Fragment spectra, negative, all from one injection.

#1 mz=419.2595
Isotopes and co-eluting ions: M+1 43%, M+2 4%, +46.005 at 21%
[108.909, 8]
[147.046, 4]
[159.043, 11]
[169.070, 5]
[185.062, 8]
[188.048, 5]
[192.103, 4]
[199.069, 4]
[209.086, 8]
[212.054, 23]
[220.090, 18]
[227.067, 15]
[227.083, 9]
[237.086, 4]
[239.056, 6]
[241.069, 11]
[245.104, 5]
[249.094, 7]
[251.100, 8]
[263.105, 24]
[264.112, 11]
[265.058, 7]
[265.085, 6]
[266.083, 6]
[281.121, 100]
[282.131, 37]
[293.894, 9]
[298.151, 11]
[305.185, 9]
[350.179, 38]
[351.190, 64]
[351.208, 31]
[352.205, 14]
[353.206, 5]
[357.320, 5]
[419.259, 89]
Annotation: Tentative composition C28H35O3-. Some main peaks are unassigned, so the spectrum may be mixed. It comes off at 2.8 min. CE 20.

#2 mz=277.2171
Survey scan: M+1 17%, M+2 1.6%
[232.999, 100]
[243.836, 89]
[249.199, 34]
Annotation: Tentative composition C18H29O2-. Some main peaks are unassigned, so the spectrum may be mixed. It comes off at 2.4 min. CE 20.

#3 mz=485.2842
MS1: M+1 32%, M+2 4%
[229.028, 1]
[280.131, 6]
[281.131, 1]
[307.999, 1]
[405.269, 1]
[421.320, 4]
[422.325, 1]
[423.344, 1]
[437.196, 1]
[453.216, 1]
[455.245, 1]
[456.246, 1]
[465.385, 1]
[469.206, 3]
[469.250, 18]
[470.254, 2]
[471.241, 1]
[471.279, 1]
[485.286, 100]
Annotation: Tentatively CC(C)(C)c1cc2c(c(C(C)(C)C)c1)OP(=O)(O)Oc1c(cc(C(C)(C)C)cc1C(C)(C)C)C2 (C29H43O4P, [M-H]-). This scan alone may not settle the call. It comes off at 1.8 min. CE 20.
Fragment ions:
- 281.131 = C15H22O3P-
- 469.250 = C28H38O4P- (loss of CH4)
- 485.286 = C29H42O4P- precursor
Candidates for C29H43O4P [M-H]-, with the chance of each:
- 0.58 CC(C)(C)c1cc2c(c(C(C)(C)C)c1)OP(=O)(O)Oc1c(cc(C(C)(C)C)cc1C(C)(C)C)C2
- 0.42 not listed

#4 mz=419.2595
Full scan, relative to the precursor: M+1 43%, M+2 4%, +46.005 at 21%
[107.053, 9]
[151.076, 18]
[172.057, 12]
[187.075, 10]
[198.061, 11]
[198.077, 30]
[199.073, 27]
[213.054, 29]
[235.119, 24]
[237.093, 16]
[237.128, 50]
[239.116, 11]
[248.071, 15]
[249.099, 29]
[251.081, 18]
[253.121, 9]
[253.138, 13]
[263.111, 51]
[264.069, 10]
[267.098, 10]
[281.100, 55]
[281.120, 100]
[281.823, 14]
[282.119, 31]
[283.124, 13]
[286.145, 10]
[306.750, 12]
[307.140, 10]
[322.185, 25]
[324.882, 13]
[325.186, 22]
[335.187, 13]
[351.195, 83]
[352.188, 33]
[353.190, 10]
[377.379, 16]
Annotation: Tentative composition C28H35O3-. Some main peaks are unassigned, so the spectrum may be mixed. It comes off at 2.8 min. CE 20.

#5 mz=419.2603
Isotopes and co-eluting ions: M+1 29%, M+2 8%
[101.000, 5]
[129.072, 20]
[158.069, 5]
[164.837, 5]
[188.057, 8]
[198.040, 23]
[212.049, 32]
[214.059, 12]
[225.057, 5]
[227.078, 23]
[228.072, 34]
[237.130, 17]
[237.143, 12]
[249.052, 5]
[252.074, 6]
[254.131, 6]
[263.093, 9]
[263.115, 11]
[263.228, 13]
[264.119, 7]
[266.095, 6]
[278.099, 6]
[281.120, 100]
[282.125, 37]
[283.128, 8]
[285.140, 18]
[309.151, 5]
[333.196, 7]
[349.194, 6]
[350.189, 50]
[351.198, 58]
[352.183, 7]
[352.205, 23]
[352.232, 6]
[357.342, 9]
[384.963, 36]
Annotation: Mass differences fit C5H8 to 351.198. Small ions: 129.072 C10H9-. No formula scored well. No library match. It comes off at 2.9 min. CE 20.

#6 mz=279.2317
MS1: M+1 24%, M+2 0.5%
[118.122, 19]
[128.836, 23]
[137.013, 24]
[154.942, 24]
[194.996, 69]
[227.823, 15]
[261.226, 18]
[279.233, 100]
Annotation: The ion is C18H31O2-. This scan alone may not settle the call. Some main peaks are unassigned, so the spectrum may be mixed. It comes off at 2.7 min. CE 20.

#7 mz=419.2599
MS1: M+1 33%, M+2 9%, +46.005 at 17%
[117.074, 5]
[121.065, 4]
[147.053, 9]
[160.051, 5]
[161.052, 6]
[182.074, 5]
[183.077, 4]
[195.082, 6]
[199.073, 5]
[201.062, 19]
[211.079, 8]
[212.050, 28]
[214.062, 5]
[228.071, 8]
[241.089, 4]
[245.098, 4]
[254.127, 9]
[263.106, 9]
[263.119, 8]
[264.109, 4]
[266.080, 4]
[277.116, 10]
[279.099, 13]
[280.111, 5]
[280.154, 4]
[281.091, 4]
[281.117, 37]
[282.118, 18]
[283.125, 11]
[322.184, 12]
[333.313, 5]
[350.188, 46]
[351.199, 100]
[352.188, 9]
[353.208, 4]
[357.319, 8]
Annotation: Tentative composition C28H35O3-. It comes off at 2.8 min. CE 20.
Fragment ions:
- 121.065 = C8H9O-
- 195.082 = C14H11O-
- 245.098 = C18H13O-
- 281.117 = C18H17O3-
- 350.188 = C23H26O3-•
- 351.199 = C23H27O3- (loss of C5H8)

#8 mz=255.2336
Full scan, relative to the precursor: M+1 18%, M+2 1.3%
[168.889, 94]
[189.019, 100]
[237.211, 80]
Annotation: Tentative composition C16H31O2-. It comes off at 2.9 min. CE 20.

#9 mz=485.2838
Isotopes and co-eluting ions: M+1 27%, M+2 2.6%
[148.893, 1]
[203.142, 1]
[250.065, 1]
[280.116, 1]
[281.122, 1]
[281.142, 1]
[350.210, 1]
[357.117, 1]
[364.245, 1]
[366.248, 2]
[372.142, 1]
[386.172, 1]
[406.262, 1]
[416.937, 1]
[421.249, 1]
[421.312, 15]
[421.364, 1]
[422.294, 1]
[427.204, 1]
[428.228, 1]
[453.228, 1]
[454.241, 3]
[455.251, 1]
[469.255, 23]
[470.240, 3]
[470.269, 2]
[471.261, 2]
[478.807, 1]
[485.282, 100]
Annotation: Tentative composition C29H42O4P-. This scan alone may not settle the call. It comes off at 1.8 min. CE 20.

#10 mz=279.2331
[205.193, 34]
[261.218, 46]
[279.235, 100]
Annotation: The ion is C18H31O2-. It comes off at 2.7 min. CE 20.

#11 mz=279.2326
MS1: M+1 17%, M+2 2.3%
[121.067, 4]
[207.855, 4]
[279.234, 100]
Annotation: The ion is C18H31O2-. This scan alone may not settle the call. It comes off at 2.7 min. CE 20.

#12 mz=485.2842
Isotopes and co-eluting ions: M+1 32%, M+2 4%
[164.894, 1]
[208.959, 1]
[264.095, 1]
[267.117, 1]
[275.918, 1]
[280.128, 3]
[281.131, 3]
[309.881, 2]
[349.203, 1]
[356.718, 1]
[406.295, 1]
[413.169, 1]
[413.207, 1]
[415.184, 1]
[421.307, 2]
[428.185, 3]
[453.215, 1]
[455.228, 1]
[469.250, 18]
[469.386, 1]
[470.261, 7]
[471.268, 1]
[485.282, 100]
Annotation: Tentatively CC(C)(C)c1cc2c(c(C(C)(C)C)c1)OP(=O)(O)Oc1c(cc(C(C)(C)C)cc1C(C)(C)C)C2 (C29H43O4P, [M-H]-). This scan alone may not settle the call. It comes off at 1.8 min. CE 20.
Fragment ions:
- 281.131 = C15H22O3P-
- 469.250 = C28H38O4P- (loss of CH4)
- 470.261 = C28H39O4P-•
- 471.268 = C28H40O4P- (loss of CH2)
- 485.282 = C29H42O4P- precursor
Candidates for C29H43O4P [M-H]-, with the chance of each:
- 0.58 CC(C)(C)c1cc2c(c(C(C)(C)C)c1)OP(=O)(O)Oc1c(cc(C(C)(C)C)cc1C(C)(C)C)C2
- 0.42 not listed

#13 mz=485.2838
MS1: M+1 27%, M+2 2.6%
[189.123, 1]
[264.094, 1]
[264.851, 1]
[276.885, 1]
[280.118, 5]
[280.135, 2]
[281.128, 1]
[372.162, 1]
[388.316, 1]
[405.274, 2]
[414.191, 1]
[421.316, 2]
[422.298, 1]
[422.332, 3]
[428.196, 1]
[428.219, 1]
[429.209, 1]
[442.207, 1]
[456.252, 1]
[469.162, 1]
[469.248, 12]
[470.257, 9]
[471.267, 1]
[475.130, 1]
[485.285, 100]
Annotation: Tentative composition C29H42O4P-. This scan alone may not settle the call. It comes off at 1.8 min. CE 20.

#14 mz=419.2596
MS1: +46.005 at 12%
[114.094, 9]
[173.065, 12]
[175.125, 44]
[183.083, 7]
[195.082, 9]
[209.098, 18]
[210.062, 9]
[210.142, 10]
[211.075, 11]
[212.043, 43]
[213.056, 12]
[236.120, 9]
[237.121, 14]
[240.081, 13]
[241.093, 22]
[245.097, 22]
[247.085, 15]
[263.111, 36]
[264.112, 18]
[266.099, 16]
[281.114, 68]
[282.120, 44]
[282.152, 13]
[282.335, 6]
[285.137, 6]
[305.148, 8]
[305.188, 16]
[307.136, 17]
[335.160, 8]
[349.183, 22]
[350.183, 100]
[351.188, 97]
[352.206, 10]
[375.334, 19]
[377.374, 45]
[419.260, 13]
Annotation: Tentative composition C28H35O3-. Some main peaks are unassigned, so the spectrum may be mixed. It comes off at 2.9 min. CE 20.

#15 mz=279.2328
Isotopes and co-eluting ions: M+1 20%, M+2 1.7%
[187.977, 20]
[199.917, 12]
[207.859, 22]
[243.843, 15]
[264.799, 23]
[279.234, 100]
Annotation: Tentative composition C18H31O2-. It comes off at 2.7 min. CE 20.

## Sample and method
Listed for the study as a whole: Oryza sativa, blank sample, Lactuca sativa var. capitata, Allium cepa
Mass spectrometer: Waters Xevo G2 Q-Tof
Sample: tissue: fruit; organism: Lindera praecox
Title: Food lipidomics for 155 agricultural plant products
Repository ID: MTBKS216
